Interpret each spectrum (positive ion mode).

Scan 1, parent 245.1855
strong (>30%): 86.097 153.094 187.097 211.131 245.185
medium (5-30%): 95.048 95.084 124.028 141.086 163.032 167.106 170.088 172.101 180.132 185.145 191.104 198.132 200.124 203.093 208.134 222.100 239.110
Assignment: Ion formula probably C12H25N2O3+. A better scan would help confirm this. Much of the strong signal is not assigned to this ion. Observed at 143 s.

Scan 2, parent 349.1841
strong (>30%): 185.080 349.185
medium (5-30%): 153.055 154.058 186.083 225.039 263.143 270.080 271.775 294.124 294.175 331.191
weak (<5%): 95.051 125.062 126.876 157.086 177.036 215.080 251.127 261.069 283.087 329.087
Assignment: Composition C14H30NaO8+; not identified further. Another ion of the same compound would help confirm this. Observed at 144 s.

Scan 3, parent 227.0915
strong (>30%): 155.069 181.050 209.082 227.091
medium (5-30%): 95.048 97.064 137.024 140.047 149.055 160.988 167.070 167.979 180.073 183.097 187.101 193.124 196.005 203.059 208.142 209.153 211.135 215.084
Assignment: Composition C11H15O5+; not identified further. Much of the strong signal is not assigned to this ion. Observed at 145 s.

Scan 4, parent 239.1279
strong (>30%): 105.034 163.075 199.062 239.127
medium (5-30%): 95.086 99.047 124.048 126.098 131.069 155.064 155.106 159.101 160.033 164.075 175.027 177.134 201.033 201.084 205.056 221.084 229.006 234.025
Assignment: Ion C13H19O4+, likely [M+H]+ of C13H18O4; structure open. Observed at 145 s.

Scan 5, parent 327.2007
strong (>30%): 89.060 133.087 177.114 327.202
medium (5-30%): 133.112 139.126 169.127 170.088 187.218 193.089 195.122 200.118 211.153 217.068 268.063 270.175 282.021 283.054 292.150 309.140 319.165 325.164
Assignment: Tentatively heptaethylene glycol, OCCOCCOCCOCCOCCOCCOCCO (C14H30O8, [M+H]+). Much of the strong signal is not assigned to this ion. Observed at 145 s.

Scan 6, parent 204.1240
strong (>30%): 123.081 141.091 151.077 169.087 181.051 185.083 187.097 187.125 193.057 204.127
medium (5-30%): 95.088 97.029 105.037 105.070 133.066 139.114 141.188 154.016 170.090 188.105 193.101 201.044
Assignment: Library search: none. Tentative formulas, best first: C9H18NO4+ (50% of fragment height). If C9H18NO4+: main product ions: 187.097 C9H15O4+, 169.087 C9H13O3+, 151.077 C9H11O2+, 141.091 C8H13O2+, 133.066 C9H9O+, 123.081 C8H11O+, 105.070 C8H9+, 97.029 C5H5O2+. Precursor loses NH3 to 187.097, H2O + NH3 to 169.087. Observed at 146 s.

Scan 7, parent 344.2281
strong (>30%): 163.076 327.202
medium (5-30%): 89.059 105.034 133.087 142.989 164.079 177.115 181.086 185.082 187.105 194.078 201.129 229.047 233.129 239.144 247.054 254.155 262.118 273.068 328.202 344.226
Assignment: [M+NH4]+ of C14H30O8, probably heptaethylene glycol, OCCOCCOCCOCCOCCOCCOCCO. Observed at 146 s.
Peak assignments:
  m/z 344.226 C14H34NO8+ precursor
  m/z 327.202 C14H31O8+
  m/z 185.082 C9H13O4+
  m/z 181.086 C10H13O3+
  m/z 163.076 C10H11O2+
  m/z 133.087 C6H13O3+ (piece *CCOCCOCCO)
  m/z 105.034 C7H5O+
  m/z 89.059 C4H9O2+ (piece *CCOCCO)
Chance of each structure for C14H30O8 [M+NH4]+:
  heptaethylene glycol, OCCOCCOCCOCCOCCOCCOCCO 87%
  not listed 13%

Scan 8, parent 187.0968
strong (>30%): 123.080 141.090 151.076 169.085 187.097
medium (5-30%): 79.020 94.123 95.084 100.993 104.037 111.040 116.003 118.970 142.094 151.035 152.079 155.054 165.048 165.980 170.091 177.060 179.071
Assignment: Ion C9H15O4+, likely [M+H]+ of C9H14O4; structure open. Observed at 149 s.

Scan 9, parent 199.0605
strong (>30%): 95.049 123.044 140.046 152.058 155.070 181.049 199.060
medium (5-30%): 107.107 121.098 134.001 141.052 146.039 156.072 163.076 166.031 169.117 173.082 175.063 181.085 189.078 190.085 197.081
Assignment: Composition C9H11O5+; not identified further. Observed at 149 s.

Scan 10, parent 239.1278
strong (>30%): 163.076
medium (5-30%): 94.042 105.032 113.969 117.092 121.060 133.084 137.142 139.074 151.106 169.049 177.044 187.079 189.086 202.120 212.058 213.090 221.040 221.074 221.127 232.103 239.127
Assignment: Ion formula probably C13H19O4+. Observed at 149 s.

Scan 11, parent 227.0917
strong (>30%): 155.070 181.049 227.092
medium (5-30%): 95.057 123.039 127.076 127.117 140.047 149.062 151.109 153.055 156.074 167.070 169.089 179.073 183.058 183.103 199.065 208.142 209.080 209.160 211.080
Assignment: Ion C11H15O5+, likely [M+H]+ of C11H14O5; structure open. Observed at 150 s.
Peak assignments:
  m/z 227.092 C11H15O5+ precursor
  m/z 209.080 C11H13O4+
  m/z 183.103 C10H15O3+
  m/z 181.049 C9H9O4+
  m/z 167.070 C9H11O3+
  m/z 155.070 C8H11O3+
  m/z 153.055 C8H9O3+
  m/z 127.076 C7H11O2+
Chance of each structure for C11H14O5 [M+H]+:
  COc1cc(C(=O)CCO)cc(OC)c1O 20%
  ethyl 4-hydroxy-3,5-dimethoxybenzoate, CCOC(=O)c1cc(OC)c(O)c(OC)c1 7%
  ethyl 2,3-dihydroxy-4-methoxy-6-methylbenzoate, CCOC(=O)c1c(C)cc(OC)c(O)c1O 4%
  not listed 69%

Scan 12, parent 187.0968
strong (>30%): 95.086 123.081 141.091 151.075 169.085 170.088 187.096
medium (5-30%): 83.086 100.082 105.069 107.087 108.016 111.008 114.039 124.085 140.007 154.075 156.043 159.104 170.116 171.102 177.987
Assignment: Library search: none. No confident formula. Precursor loses H2O to 169.085, 2 H2O to 151.075, CH2O2 to 141.091, CH2O2 + H2O to 123.081. Small ions: 95.086 C7H11+, 83.086 C6H11+. Observed at 150 s.

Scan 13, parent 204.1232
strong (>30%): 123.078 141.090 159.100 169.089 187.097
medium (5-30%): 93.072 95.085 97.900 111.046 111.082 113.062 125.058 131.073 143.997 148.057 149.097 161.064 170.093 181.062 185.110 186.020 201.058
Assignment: Ion formula probably C9H18NO4+. Observed at 152 s.

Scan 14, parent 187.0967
strong (>30%): 123.081 141.091 151.075 169.087 187.096
medium (5-30%): 81.072 93.068 95.085 101.025 111.078 118.042 124.084 127.040 140.136 152.078 153.089 158.059 159.098 170.094 171.098 181.841 184.092
Assignment: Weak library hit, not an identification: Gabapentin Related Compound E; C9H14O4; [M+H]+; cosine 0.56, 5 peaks. Tentative formulas, best first: C9H15O4+ (52% of fragment height). Top candidate: [M+H]+ of C9H14O4. If C9H15O4+: fragment formulas: 169.087 C9H13O3+, 151.075 C9H11O2+, 141.091 C8H13O2+, 127.040 C6H7O3+, 123.081 C8H11O+, 95.085 C7H11+. Precursor loses H2O to 169.087, 2 H2O to 151.075, CH2O2 to 141.091, CH2O2 + H2O to 123.081. Observed at 153 s.

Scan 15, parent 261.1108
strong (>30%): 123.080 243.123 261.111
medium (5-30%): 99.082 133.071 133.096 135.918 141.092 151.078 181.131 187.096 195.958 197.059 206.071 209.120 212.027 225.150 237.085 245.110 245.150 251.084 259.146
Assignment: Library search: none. No confident formula. Small ions: 133.096 C5H13N2O2+. Observed at 153 s.

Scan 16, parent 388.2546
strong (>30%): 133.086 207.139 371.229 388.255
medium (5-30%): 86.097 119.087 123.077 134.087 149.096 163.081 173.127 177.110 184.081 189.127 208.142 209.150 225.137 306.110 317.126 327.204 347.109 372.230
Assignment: [M+NH4]+ of C16H34O9, probably Octaethylene glycol, OCCOCCOCCOCCOCCOCCOCCOCCO. A better scan would help confirm this. Observed at 153 s.
Peak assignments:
  m/z 388.255 C16H38NO9+ precursor
  m/z 371.229 C16H35O9+
  m/z 327.204 C14H31O8+ (piece *OCCOCCOCCOCCOCCOCCOCCO)
  m/z 207.139 C13H19O2+
  m/z 189.127 C13H17O+
  m/z 184.081 C5H14NO6+
  m/z 149.096 C10H13O+
  m/z 133.086 C6H13O3+ (piece *CCOCCOCCO)
Chance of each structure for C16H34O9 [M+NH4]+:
  Octaethylene glycol, OCCOCCOCCOCCOCCOCCOCCOCCO 77%
  not listed 23%

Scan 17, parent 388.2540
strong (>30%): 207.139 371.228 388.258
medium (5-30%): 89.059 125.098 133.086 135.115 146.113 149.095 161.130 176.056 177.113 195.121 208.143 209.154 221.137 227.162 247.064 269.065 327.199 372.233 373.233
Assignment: Ion formula probably C16H38NO9+. Another ion of the same compound would help confirm this. Observed at 154 s.
Peak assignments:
  m/z 388.258 C16H38NO9+ precursor
  m/z 371.228 C16H35O9+
  m/z 327.199 C14H31O8+
  m/z 209.154 C13H21O2+
  m/z 207.139 C13H19O2+
  m/z 177.113 C8H17O4+
  m/z 176.056 C6H10NO5+
  m/z 149.095 C10H13O+
  m/z 133.086 C6H13O3+
  m/z 89.059 C4H9O2+

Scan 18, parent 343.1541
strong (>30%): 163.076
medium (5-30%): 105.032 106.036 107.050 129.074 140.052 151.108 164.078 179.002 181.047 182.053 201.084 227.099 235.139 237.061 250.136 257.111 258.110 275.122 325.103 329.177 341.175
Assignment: [M+H]+ of C20H22O5; probably Di(propylene glycol) dibenzoate, CC(COCC(C)OC(=O)c1ccccc1)OC(=O)c1ccccc1 or a near isomer. Observed at 158 s.
Peak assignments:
  m/z 163.076 C10H11O2+
  m/z 107.050 C7H7O+
  m/z 105.032 C7H5O+
Chance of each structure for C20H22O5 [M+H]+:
  Di(propylene glycol) dibenzoate, CC(COCC(C)OC(=O)c1ccccc1)OC(=O)c1ccccc1 43%
  2-(2-benzoyloxypropoxy)propyl benzoate, CC(COC(=O)c1ccccc1)OCC(C)OC(=O)c1ccccc1 5%
  3-(3-benzoyloxypropoxy)propyl benzoate, O=C(OCCCOCCCOC(=O)c1ccccc1)c1ccccc1 5%
  not listed 47%

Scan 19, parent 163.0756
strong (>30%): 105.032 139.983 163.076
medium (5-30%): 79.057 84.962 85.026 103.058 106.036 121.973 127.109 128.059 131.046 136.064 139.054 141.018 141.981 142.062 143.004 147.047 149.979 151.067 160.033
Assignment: Ion formula probably C10H11O2+. A better scan would help confirm this. Much of the strong signal is not assigned to this ion. Observed at 158 s.

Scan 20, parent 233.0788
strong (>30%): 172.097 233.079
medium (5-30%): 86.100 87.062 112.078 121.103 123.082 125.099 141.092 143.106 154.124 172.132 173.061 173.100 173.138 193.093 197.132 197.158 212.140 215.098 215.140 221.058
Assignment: Ion formula probably C11H14NaO4+. Another ion of the same compound would help confirm this. Much of the strong signal is not assigned to this ion. Observed at 160 s.

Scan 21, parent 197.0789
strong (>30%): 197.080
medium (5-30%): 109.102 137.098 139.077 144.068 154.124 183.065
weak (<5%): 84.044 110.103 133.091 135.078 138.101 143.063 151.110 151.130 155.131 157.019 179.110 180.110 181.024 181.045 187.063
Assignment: Composition C8H14NaO4+; not identified further. Another ion of the same compound would help confirm this. Observed at 163 s.

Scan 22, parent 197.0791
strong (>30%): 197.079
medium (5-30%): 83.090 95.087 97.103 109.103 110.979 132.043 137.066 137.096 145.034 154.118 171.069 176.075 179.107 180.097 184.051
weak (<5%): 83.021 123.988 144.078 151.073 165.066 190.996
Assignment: Ion formula probably C8H14NaO4+. The call may need more than this one scan. Observed at 164 s.

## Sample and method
Organism or sample type: Homo sapiens
Mass spectrometer: maXis (Bruker Daltonics maXis series)
Preparation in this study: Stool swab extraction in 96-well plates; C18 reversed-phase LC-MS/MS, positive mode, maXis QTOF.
Material: human stool
Title: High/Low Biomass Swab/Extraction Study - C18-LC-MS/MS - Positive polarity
Tags: HighBiomass, LowBiomass
